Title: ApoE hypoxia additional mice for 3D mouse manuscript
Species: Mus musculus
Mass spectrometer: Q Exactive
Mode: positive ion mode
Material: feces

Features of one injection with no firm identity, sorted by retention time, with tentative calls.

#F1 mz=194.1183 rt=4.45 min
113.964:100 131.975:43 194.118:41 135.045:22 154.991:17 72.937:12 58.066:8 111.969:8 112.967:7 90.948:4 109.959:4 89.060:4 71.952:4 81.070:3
Best ion formula, uncertain: C11H16NO2+. A better scan would help confirm this. Much of the strong signal is not assigned to this ion.

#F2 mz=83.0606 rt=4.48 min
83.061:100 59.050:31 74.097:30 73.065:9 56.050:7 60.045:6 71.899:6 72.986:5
The ion is C4H7N2+. A better scan would help confirm this.

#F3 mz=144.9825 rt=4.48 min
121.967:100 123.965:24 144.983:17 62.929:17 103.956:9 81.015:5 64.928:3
Reads as inorganic or metal-containing ion. (p = 0.80)

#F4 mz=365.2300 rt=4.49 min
365.230:100[C19H34NaO5+ (precursor)] 72.081:24 348.289:11 95.086:8[C7H11+] 81.070:7[C6H9+] 93.070:5[C7H9+] 107.086:5[C8H11+] 67.055:4[C5H7+] 69.070:4[C5H9+] 133.102:4[C10H13+] 109.102:4[C8H13+] 135.117:4[C10H15+] 332.295:3 147.117:3[C11H15+] 349.321:3 349.293:3 121.102:3[C9H13+] 303.195:3 123.117:3[C9H15+] 131.086:2[C10H11+] 145.102:2[C11H13+] 105.070:2[C8H9+]
Best ion formula, uncertain: C19H34NaO5+. (p = 0.70)

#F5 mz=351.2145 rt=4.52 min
351.215:100[C18H32NaO5+ (precursor)] 289.216:21 233.081:17 249.112:13 95.086:11[C7H11+] 271.206:11 81.070:9[C6H9+] 133.102:9[C10H13+] 93.070:8[C7H9+] 107.086:7[C8H11+] 69.070:7[C5H9+] 119.086:6[C9H11+] 121.102:6[C9H13+] 109.101:6[C8H13+] 67.055:6[C5H7+] 145.102:6[C11H13+] 299.201:5 165.091:5[C10H13O2+] 296.259:5 105.070:5[C8H9+] 317.211:5 147.117:5[C11H15+]
Best ion formula, uncertain: C18H32NaO5+. (p = 0.54)

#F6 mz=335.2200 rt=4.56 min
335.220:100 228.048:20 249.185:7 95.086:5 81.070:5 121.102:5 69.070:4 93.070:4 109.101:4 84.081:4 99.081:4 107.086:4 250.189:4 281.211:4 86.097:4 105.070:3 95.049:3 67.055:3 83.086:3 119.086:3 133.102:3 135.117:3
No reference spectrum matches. Formula: undetermined. Low-mass fragments fit 135.117 C10H15+, 133.102 C10H13+, 121.102 C9H13+, 119.086 C9H11+, 109.101 C8H13+, 107.086 C8H11+, 105.070 C8H9+, 99.081 C6H11O+, 95.086 C7H11+, 95.049 C6H7O+, 93.070 C7H9+, 86.097 C5H12N+, 84.081 C5H10N+, 83.086 C6H11+, 81.070 C6H9+, 69.070 C5H9+, 67.055 C5H7+.

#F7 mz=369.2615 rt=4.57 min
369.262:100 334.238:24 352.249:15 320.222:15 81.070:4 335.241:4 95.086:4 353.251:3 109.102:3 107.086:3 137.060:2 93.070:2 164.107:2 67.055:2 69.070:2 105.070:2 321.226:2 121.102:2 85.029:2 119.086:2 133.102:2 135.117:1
The ion is C19H38NaO5+. Another ion of the same compound would help confirm this.

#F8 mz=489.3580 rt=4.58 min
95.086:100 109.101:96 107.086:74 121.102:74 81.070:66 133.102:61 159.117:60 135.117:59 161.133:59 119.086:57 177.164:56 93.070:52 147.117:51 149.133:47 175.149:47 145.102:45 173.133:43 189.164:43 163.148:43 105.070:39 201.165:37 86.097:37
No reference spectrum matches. Formula: undetermined. Low-mass fragments fit 173.133 C13H17+, 163.148 C12H19+, 161.133 C12H17+, 159.117 C12H15+, 149.133 C11H17+, 147.117 C11H15+, 145.102 C11H13+, 135.117 C10H15+, 133.102 C10H13+, 121.102 C9H13+, 119.086 C9H11+, 109.101 C8H13+, 107.086 C8H11+, 105.070 C8H9+, 95.086 C7H11+, 93.070 C7H9+, 86.097 C5H12N+, 81.070 C6H9+.

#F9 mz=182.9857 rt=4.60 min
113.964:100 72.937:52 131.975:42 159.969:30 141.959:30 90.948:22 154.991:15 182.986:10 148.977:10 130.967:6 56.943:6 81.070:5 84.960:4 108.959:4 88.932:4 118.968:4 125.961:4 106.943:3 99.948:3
Reads as inorganic or metal-containing ion. (p = 0.80)

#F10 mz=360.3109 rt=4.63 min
295.227:100 277.217:91 121.102:63[C9H13+] 81.070:63[C6H9+] 95.086:63[C7H11+] 135.117:54[C10H15+] 109.102:48[C8H13+] 107.086:41[C8H11+] 93.070:41[C7H9+] 67.055:40[C5H7+] 69.070:33[C5H9+] 327.253:32 97.101:27[C7H13+] 259.206:24 149.133:24[C11H17+] 125.097:23[C8H13O+] 123.117:23[C9H15+] 139.112:22[C9H15O+] 153.128:22[C10H17O+] 79.054:21[C6H7+] 119.086:21[C9H11+] 83.086:19[C6H11+]
Likely formula C20H38O4 ([M+NH4]+, ion C20H42NO4+). (p = 0.82)

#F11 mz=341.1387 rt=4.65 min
165.019:100[C8H5O4+] 183.030:92[C8H7O5+] 285.076:77[C16H13O5+ (C4H8 lost)] 341.139:40[C20H21O5+ (precursor)] 286.080:13 81.070:12[C6H9+] 95.086:12[C7H11+] 166.022:10 109.102:10[C8H13+] 121.102:9[C9H13+] 69.070:8[C5H9+] 191.035:7[C10H7O4+] 93.070:7[C7H9+] 184.033:7 121.065:6[C8H9O+] 123.117:6[C9H15+] 67.055:6[C5H7+] 107.086:6[C8H11+] 147.044:6[C9H7O2+] 135.117:6[C10H15+] 107.049:6[C7H7O+] 95.049:5[C6H7O+]
[M+H]+ of C20H20O5; probably 6-Prenylnaringenin, CC(C)=CCc1c(O)cc2c(c1O)C(=O)CC(c1ccc(O)cc1)O2 or a near isomer. Likely class: Flavonoids. (p = 0.86).
Chance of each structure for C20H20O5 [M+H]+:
8-Prenylnaringenin, CC(C)=CCc1c(O)cc(O)c2c1OC(c1ccc(O)cc1)CC2=O 30%
6-Prenylnaringenin, CC(C)=CCc1c(O)cc2c(c1O)C(=O)CC(c1ccc(O)cc1)O2 21%
something else 49%

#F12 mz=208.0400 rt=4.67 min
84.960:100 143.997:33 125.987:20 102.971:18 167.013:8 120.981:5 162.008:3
Likely calcium adduct ion: CaC7H10N3O2+. (p = 0.80)

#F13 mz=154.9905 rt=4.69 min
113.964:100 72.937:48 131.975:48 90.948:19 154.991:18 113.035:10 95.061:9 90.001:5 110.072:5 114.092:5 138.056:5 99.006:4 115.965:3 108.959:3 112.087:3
Reads as inorganic or metal-containing ion. (p = 0.80)

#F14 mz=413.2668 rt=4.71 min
413.267:100[C24H38NaO4+ (precursor)] 395.295:18 157.101:15[C12H13+] 81.070:12[C6H9+] 252.188:12 159.117:9[C12H15+] 95.086:7[C7H11+] 123.044:5[C7H7O2+] 396.298:5 145.102:5[C11H13+] 253.195:5 107.086:5[C8H11+] 109.102:4[C8H13+] 211.149:4[C16H19+] 97.101:4[C7H13+] 163.076:4[C10H11O2+] 185.133:4[C14H17+] 121.102:4[C9H13+] 93.070:4[C7H9+] 69.070:4[C5H9+] 105.070:3[C8H9+] 133.102:3[C10H13+]
Likely formula C24H38O4 ([M+Na]+, ion C24H38NaO4+). (p = 0.74).
Chance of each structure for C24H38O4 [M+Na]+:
12-Ketolithocholic acid, CC(CCC(=O)O)C1CCC2C3CCC4CC(O)CCC4(C)C3CC(=O)C12C 19%
3a,7k-chenodeoxy-cholic-acid, CC(CCC(=O)O)C1CCC2C3C(=O)CC4CC(O)CCC4(C)C3CCC12C 9%
CC(CCC(=O)O)C1CCC2C3CC(=O)C4CC(O)CCC4(C)C3CCC12C 6%
COC(=O)CC(C)C1CCC2C3C(O)CC4CC(=O)CCC4(C)C3CCC12C 3%
something else 63%

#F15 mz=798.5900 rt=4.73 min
391.285:100[C24H39O4+] 373.274:83[C24H37O3+] 309.258:62[C23H33+] 355.264:54[C24H35O2+] 392.288:27 374.278:23 337.253:16[C24H33O+] 310.262:14 145.102:13[C11H13+] 356.267:12 327.268:5[C23H35O+] 149.133:5[C11H17+] 338.256:4 215.180:4[C16H23+] 319.242:4
[2M+NH4]+ of C24H38O4; probably 12-Ketolithocholic acid, CC(CCC(=O)O)C1CCC2C3CCC4CC(O)CCC4(C)C3CC(=O)C12C or a near isomer. Likely class: Steroids and steroid derivatives. Another ion of the same compound would help confirm this. (p = 0.72)

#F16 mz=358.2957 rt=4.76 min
323.259:100[C20H35O3+ (H2O + NH3 lost)] 275.201:57 307.227:26 324.262:26 305.248:24[C20H33O2+ (2 H2O + NH3 lost)] 95.086:24[C7H11+] 84.081:24 81.070:20[C6H9+] 137.097:18[C9H13O+] 149.133:18[C11H17+] 109.102:15[C8H13+] 165.091:15[C10H13O2+] 121.102:15[C9H13+] 193.123:15[C12H17O2+] 293.212:13 107.086:13[C8H11+] 289.217:13 133.102:12[C10H13+] 69.070:12[C5H9+] 83.086:12[C6H11+] 93.070:11[C7H9+] 85.029:11[C4H5O2+]
Best ion formula, uncertain: C20H40NO4+. (p = 0.62)

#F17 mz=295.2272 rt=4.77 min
81.070:100[C6H9+] 71.086:96[C5H11+] 95.086:86[C7H11+] 277.217:81[C18H29O2+ (H2O lost)] 67.055:79[C5H7+] 99.081:79[C6H11O+] 151.112:64[C10H15O+] 109.102:53[C8H13+] 97.101:53[C7H13+] 93.070:52[C7H9+] 125.097:50[C8H13O+] 107.086:48[C8H11+] 83.086:46[C6H11+] 121.102:42[C9H13+] 135.117:41[C10H15+] 69.070:35[C5H9+] 161.133:35[C12H17+] 163.112:34[C11H15O+] 79.055:31[C6H7+] 55.055:29[C4H7+] 133.102:28[C10H13+] 105.070:27[C8H9+]
Likely formula C18H30O3 ([M+H]+, ion C18H31O3+). Likely class: Fatty Acyls. (p = 0.96)

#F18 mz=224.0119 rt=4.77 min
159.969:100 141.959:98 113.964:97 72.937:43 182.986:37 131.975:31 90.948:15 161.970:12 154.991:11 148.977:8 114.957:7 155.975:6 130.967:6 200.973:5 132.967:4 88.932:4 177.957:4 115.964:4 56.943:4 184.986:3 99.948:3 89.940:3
Reads as inorganic or metal-containing ion. (p = 0.80)

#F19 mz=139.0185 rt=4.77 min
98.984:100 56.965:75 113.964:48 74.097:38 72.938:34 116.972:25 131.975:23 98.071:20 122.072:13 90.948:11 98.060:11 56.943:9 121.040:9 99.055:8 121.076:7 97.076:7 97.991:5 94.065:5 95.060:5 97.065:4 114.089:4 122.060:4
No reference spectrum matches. Formula: undetermined.

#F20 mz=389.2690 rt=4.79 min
325.253:100[C23H33O+ (CH2O2 + H2O lost)] 147.117:83[C11H15+] 371.259:60[C24H35O3+ (H2O lost)] 62.061:41 145.102:39[C11H13+] 353.248:27[C24H33O2+ (2 H2O lost)] 326.256:27 81.070:21[C6H9+] 114.092:19 95.086:18[C7H11+] 119.086:18[C9H11+] 105.070:18[C8H9+] 107.086:18[C8H11+] 91.054:17[C7H7+] 372.262:17 93.070:17[C7H9+] 159.117:16[C12H15+] 199.149:16[C15H19+] 307.242:15[C23H31+ (CH6O4 lost)] 133.102:15[C10H13+] 121.102:14[C9H13+] 213.164:14[C16H21+]
Likely formula C24H36O4 ([M+H]+, ion C24H37O4+). Likely class: Steroids and steroid derivatives. (p = 0.85).
Chance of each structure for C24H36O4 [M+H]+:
3,12-Diketocholanic acid, CC(CCC(=O)O)C1CCC2C3CCC4CC(=O)CCC4(C)C3CC(=O)C12C 48%
7,12-Dioxo-5beta-cholan-24-oic acid, CC(CCC(=O)O)C1CCC2C3C(=O)CC4CCCCC4(C)C3CC(=O)C12C 4%
CC(CCC(=O)O)C1CCC2C3CCC4CCCC(=O)C4(C)C3CC(=O)C12C 4%
3,7-Diketocholanic acid, CC(CCC(=O)O)C1CCC2C3C(=O)CC4CC(=O)CCC4(C)C3CCC12C 3%
something else 41%

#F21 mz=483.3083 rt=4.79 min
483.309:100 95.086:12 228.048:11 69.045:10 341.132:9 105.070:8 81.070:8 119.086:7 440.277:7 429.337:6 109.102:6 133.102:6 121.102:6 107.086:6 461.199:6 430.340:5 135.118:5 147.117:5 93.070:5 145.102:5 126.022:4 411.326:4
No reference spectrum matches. Formula: undetermined. Low-mass fragments fit 147.117 C11H15+, 145.102 C11H13+, 135.118 C10H15+, 133.102 C10H13+, 121.102 C9H13+, 119.086 C9H11+, 109.102 C8H13+, 107.086 C8H11+, 105.070 C8H9+, 95.086 C7H11+, 93.070 C7H9+, 81.070 C6H9+, 69.045 C3H5N2+.

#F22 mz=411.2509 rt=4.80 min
411.250:100[C24H36NaO4+ (precursor)] 121.102:50[C9H13+] 95.086:33[C7H11+] 109.102:30[C8H13+] 85.029:28[C4H5O2+] 135.117:27[C10H15+] 191.180:24[C14H23+] 81.070:23[C6H9+] 93.070:22[C7H9+] 107.086:20[C8H11+] 69.070:20[C5H9+] 60.081:18 67.055:18[C5H7+] 123.117:13[C9H15+] 133.102:10[C10H13+] 159.117:10[C12H15+] 79.055:10[C6H7+] 105.070:9[C8H9+] 83.086:9[C6H11+] 114.092:9 145.102:9[C11H13+] 131.118:9
Likely formula C24H36O4 ([M+Na]+, ion C24H36NaO4+). Likely class: Steroids and steroid derivatives. Another ion of the same compound would help confirm this. (p = 0.81)
